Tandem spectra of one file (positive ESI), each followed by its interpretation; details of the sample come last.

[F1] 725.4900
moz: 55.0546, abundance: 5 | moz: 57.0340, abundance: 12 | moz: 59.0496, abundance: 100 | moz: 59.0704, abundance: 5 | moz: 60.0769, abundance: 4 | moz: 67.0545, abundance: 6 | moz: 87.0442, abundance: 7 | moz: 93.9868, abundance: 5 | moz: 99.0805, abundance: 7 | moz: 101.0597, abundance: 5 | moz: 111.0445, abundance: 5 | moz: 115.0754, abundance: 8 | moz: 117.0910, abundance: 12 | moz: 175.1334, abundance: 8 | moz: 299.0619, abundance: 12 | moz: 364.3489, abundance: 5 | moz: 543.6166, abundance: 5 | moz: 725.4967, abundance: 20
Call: Small ions: 117.0910 C6H13O2+, 59.0496 C3H7O+, 57.0340 C3H5O+. RT = 9.6 min

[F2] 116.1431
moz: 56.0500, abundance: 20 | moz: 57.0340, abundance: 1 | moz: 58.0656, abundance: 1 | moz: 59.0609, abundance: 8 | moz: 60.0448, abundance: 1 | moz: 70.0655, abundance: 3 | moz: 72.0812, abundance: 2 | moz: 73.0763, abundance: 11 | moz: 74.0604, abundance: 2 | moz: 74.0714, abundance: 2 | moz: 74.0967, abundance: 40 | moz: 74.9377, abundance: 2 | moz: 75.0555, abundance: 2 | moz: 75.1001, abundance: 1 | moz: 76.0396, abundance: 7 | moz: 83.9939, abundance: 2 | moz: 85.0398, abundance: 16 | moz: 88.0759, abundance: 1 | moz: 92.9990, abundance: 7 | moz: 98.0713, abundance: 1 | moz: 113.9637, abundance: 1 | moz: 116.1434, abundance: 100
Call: Neutral losses: C3H6 to 74.0967. C7H18N+; most likely C7H17N as [M+H]+. No structure assigned. RT = 11.8 min

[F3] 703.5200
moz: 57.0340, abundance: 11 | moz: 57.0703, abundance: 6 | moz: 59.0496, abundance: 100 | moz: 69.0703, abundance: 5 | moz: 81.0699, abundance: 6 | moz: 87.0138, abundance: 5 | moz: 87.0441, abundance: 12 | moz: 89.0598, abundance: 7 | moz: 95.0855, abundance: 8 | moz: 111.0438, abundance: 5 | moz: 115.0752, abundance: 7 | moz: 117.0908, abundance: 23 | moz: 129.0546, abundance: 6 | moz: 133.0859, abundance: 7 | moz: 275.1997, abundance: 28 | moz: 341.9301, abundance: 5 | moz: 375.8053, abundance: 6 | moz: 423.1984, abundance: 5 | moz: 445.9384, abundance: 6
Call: Small ions: 117.0908 C6H13O2+, 87.0441 C4H7O2+, 59.0496 C3H7O+. Ranked ion formulas (unconfirmed): C46H72O3P+, score 0.12. RT = 9.6 min

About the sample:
Species: Mus musculus
Instrument: Q Exactive
Sample: method: C18 reverse phase, positive mode, Q Exactive; extract: methanol-water (4:1); treatment: sleep deprivation; strain: C57BL/6N; material: serum
Data set: ONR Primary - plasma
MassIVE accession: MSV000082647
